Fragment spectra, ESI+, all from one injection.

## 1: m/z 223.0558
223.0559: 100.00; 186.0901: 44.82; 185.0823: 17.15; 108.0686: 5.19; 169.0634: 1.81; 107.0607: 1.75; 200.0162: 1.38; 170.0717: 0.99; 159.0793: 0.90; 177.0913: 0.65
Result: Best ion formula, uncertain: C10H10ClN4+. The selected precursor is its M+2 isotope peak. Observed at 2.5 min.

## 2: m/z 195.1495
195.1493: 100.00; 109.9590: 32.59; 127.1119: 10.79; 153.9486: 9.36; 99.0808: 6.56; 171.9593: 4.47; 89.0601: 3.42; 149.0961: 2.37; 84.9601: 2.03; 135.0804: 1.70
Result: By mass alone: 149.0961 C10H13O+, 135.0804 C9H11O+, 127.1119 C8H15O+, 99.0808 C6H11O+. Observed at 3.1 min.

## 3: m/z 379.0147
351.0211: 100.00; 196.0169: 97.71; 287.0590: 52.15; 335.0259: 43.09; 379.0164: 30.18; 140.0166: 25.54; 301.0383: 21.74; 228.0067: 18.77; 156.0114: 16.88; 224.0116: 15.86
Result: Precursor loses CO to 351.0211, CO2 to 335.0259. Formula candidates: C16H12ClN2O5S+ (score 0.37, explains 87%); C15H12N2O6PS+ (score 0.08, explains 77%). Observed at 3.3 min.

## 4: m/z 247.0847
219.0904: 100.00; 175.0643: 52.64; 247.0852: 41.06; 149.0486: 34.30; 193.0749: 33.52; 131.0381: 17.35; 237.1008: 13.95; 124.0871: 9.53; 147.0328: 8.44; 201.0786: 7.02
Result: Probably not a sample metabolite as such: calcium adduct ion, CaC9H19O5+. Observed at 3.4 min.

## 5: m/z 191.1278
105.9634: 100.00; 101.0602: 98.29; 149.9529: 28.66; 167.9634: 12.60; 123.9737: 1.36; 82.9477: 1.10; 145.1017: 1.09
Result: Best ion formula, uncertain: C9H19O4+. Some main peaks are unassigned, so the spectrum may be mixed. Observed at 3.9 min.

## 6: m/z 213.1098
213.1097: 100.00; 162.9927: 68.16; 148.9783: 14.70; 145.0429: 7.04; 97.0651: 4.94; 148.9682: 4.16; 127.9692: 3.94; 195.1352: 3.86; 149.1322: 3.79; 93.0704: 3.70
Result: Best ion formula, uncertain: C9H18NaO4+. Another ion of the same compound would help confirm this. Observed at 3.9 min.

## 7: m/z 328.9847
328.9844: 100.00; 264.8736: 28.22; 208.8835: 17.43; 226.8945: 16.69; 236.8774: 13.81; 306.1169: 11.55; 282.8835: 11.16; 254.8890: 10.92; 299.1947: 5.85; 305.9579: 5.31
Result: Reads as inorganic or metal-containing ion. Observed at 3.9 min.

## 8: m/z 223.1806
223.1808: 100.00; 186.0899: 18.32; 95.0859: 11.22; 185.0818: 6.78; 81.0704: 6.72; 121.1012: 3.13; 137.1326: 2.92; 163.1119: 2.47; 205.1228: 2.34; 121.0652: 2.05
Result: By mass alone: 163.1119 C11H15O+, 137.1326 C10H17+, 121.1012 C9H13+, 121.0652 C8H9O+, 95.0859 C7H11+, 81.0704 C6H9+. Observed at 3.9 min.

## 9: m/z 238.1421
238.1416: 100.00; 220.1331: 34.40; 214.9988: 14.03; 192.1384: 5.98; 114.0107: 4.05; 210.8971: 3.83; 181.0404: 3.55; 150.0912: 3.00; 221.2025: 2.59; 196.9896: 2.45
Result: Best ion formula, uncertain: C11H21NNaO3+. Another ion of the same compound would help confirm this. Observed at 4.0 min.

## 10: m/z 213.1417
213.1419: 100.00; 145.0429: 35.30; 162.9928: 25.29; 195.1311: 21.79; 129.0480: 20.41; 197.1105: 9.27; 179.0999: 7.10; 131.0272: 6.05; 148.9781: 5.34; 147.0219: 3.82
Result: Precursor loses H2O to 195.1311. Observed at 4.0 min.

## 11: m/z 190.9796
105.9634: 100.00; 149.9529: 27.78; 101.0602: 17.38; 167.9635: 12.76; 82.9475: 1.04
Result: Reads as inorganic or metal-containing ion. Observed at 4.0 min.

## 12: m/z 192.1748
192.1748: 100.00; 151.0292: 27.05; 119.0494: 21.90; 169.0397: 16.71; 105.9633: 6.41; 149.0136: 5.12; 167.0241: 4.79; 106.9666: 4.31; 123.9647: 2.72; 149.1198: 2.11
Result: No confident match or formula. Observed at 4.3 min.

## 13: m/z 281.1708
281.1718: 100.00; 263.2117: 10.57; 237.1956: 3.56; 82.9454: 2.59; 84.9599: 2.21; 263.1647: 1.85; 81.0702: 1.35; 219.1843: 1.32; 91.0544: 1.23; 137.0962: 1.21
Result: By mass alone: 81.0702 C6H9+. Observed at 4.3 min.

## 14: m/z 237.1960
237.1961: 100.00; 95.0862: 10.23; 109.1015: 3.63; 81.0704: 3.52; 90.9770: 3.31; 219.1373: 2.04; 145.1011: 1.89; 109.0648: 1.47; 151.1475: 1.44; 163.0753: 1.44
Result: Best ion formula, uncertain: C14H25N2O+. Observed at 4.4 min.
Peak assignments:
- 81.0704: C6H9+
- 95.0862: C7H11+
- 109.0648: C7H9O+
- 109.1015: C8H13+
- 145.1011: C11H13+ loss of C3H12N2O
- 237.1961: C14H25N2O+ precursor
Possible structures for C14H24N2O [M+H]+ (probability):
- CC1C(CN2CNC(=O)C2)CC2CC1C2(C)C: 11%
- something else: 89%

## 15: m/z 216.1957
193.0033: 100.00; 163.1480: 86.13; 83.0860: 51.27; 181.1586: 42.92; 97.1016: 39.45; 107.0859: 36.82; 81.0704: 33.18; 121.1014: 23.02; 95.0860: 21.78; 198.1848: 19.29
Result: Ion C12H26NO2+, likely [M+H]+ of C12H25NO2; structure open. Observed at 4.5 min.
Peak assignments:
- 81.0704: C6H9+
- 83.0860: C6H11+
- 95.0860: C7H11+
- 97.1016: C7H13+
- 107.0859: C8H11+
- 121.1014: C9H13+ loss of C3H13NO2
- 163.1480: C12H19+ loss of 2 H2O + NH3
- 181.1586: C12H21O+ loss of H2O + NH3
- 198.1848: C12H24NO+ loss of H2O
Possible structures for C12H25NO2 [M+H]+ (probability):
- 12-hydroxydodecanamide, NC(=O)CCCCCCCCCCCO: 16%
- 12-Aminododecanoic acid, NCCCCCCCCCCCC(=O)O: 4%
- something else: 80%

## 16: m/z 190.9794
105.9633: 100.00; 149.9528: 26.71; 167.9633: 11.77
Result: Reads as inorganic or metal-containing ion. This scan alone may not settle the call. Observed at 4.5 min.

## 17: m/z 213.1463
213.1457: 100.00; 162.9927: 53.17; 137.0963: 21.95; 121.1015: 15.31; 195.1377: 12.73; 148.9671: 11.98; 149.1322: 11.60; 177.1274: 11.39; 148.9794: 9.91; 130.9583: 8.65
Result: By mass alone: 137.0963 C9H13O+. Observed at 4.7 min.

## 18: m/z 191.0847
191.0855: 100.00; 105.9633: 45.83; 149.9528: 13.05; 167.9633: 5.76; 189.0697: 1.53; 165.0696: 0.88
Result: The ion is C15H11+. Possibly formed in the source. Observed at 4.8 min.

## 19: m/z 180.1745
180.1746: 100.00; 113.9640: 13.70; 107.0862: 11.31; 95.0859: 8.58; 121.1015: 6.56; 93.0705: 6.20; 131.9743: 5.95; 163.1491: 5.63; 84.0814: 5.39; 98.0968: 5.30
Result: The ion is C12H22N+. Possibly formed in the source. Observed at 4.9 min.
Peak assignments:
- 84.0814: C5H10N+ loss of C7H12
- 93.0705: C7H9+ loss of C5H13N
- 95.0859: C7H11+ loss of C5H11N
- 98.0968: C6H12N+ loss of C6H10
- 107.0862: C8H11+ loss of C4H11N
- 121.1015: C9H13+ loss of C3H9N
- 163.1491: C12H19+ loss of NH3
- 180.1746: C12H22N+ precursor

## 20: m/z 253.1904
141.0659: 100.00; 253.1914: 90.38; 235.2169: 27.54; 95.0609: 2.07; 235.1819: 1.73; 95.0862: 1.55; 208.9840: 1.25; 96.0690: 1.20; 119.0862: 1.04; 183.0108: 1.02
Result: By mass alone: 141.0659 C6H9N2O2+. Formula candidates: C14H25N2O2+ (score 0.83, explains 60%). The first would be C14H24N2O2 as [M+H]+. Observed at 4.9 min.

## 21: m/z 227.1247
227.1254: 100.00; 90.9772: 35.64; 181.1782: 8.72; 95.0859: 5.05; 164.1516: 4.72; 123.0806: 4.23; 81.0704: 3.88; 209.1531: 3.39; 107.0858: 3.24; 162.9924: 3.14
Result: Best ion formula, uncertain: C10H20NaO4+. This spectrum alone may not be enough to confirm it. Observed at 4.9 min.

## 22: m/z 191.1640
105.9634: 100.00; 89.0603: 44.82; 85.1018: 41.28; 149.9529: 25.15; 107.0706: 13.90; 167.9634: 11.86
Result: Best ion formula, uncertain: C10H23O3+. This spectrum alone may not be enough to confirm it. Some main peaks are unassigned, so the spectrum may be mixed. Observed at 5.0 min.

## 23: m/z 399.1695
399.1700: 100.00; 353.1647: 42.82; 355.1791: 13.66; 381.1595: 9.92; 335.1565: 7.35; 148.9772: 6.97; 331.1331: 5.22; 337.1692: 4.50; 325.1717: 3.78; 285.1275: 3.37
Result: Precursor loses H2O to 381.1595, CH2O2 to 353.1647. Observed at 5.0 min.

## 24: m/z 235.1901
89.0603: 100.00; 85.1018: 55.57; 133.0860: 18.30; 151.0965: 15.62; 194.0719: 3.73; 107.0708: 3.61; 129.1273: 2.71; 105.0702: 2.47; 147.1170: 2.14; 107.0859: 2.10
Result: [M+H]+ of C12H26O4; best candidate, uncertain: 2-[2-(2-hexoxyethoxy)ethoxy]ethanol, CCCCCCOCCOCCOCCO. Class: Organooxygen compounds. Observed at 5.1 min.
Peak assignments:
- 85.1018: C6H13+
- 89.0603: C4H9O2+
- 133.0860: C6H13O3+
- 151.0965: C6H15O4+ loss of C6H12
Possible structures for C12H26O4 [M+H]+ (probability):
- 2-[2-(2-hexoxyethoxy)ethoxy]ethanol, CCCCCCOCCOCCOCCO: 54%
- 2-[2-[2-(4-methylpentoxy)ethoxy]ethoxy]ethanol, CC(C)CCCOCCOCCOCCO: 11%
- CCC(C)CCOCCOCCOCCO (in silico): 3%
- something else: 32%

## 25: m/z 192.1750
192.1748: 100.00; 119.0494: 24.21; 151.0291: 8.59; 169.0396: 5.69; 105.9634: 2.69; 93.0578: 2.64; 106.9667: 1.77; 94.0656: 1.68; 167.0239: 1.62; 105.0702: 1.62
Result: By mass alone: 105.0702 C8H9+, 94.0656 C6H8N+. Observed at 5.1 min.

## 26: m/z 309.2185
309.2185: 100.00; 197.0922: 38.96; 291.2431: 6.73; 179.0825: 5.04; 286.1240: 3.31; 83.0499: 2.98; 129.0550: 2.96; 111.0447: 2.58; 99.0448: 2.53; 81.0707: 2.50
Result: By mass alone: 129.0550 C6H9O3+, 111.0447 C6H7O2+, 99.0448 C5H7O2+. Observed at 5.1 min.

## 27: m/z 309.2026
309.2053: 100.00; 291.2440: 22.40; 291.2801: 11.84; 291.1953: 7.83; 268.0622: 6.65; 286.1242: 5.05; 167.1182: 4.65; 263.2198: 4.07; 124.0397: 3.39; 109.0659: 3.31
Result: No annotation. Observed at 5.2 min.

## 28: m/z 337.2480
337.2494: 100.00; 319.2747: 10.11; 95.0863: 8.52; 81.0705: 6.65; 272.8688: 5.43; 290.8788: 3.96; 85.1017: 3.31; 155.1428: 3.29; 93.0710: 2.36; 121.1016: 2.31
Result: By mass alone: 121.1016 C9H13+, 95.0863 C7H11+, 85.1017 C6H13+, 81.0705 C6H9+. Observed at 5.3 min.

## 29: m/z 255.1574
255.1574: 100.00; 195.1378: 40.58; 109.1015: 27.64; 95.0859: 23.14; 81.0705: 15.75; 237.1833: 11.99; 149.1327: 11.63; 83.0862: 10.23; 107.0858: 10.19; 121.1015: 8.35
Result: Precursor loses C2H4O2 to 195.1378. By mass alone: 149.1327 C11H17+, 121.1015 C9H13+, 107.0858 C8H11+, 83.0862 C6H11+. Observed at 5.3 min.

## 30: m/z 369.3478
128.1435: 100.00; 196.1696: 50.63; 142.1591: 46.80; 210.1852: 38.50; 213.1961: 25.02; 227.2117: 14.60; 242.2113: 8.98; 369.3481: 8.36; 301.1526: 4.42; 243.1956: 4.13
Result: Best ion formula, uncertain: C22H45N2O2+. Observed at 5.3 min.
Peak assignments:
- 128.1435: C8H18N+
- 142.1591: C9H20N+
- 196.1696: C12H22NO+
- 210.1852: C13H24NO+
- 213.1961: C12H25N2O+
- 227.2117: C13H27N2O+
- 242.2113: C14H28NO2+
- 369.3481: C22H45N2O2+ precursor

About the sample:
MS platform: Q Exactive
Preparation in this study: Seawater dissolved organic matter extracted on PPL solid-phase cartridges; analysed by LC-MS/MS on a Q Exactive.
Run type: pooled QC
Data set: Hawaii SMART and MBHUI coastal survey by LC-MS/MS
